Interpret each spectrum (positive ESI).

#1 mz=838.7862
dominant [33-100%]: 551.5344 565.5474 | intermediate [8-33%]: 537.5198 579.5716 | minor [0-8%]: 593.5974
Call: Tentative composition C52H104NO6+. RT = 28.4 min

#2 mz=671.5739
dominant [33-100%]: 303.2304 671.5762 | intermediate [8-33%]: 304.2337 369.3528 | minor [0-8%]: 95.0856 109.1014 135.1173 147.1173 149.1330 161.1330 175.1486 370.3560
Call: Tentatively the lipid CE 18:2 (C45H76O2, [M+Na]+). RT = 28.5 min.
Peaks: 671.5762 precursor; 369.3528 C27H45+; 303.2304 C18H32NaO2+; 161.1330 C12H17+; 147.1173 C11H15+

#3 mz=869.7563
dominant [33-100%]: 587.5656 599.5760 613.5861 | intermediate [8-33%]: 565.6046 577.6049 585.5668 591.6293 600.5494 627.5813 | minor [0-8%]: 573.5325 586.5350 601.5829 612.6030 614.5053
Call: Ion formula C54H102NaO6+; adduct and structure open. This scan alone may not settle the call. RT = 28.5 min

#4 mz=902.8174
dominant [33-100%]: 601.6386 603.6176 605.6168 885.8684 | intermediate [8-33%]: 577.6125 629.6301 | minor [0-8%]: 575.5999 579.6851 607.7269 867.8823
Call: Tentative composition C57H108NO6+. RT = 28.4 min

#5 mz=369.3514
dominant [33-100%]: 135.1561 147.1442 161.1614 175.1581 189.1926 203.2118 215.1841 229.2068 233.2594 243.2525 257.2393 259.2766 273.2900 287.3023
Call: Tentative composition C27H45+. This scan alone may not settle the call. Some main peaks are unassigned, so the spectrum may be mixed. RT = 28.5 min

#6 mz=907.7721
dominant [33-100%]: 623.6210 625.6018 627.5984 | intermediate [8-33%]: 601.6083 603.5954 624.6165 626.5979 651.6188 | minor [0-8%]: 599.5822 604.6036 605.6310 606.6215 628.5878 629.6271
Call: Ion formula C57H104NaO6+; adduct and structure open. This scan alone may not settle the call. RT = 28.4 min

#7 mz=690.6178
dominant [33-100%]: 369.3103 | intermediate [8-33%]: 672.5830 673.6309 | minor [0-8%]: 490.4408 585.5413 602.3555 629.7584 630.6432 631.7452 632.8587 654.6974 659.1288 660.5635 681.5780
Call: Tentative composition C47H80NO2+. This scan alone may not settle the call. Some main peaks are unassigned, so the spectrum may be mixed. RT = 28.4 min

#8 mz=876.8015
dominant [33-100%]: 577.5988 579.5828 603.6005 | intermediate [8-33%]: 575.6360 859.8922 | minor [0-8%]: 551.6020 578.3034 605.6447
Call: Ion formula C55H106NO6+; adduct and structure open. This scan alone may not settle the call. RT = 28.4 min

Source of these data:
MS platform: LTQ Velos ETD
Sample: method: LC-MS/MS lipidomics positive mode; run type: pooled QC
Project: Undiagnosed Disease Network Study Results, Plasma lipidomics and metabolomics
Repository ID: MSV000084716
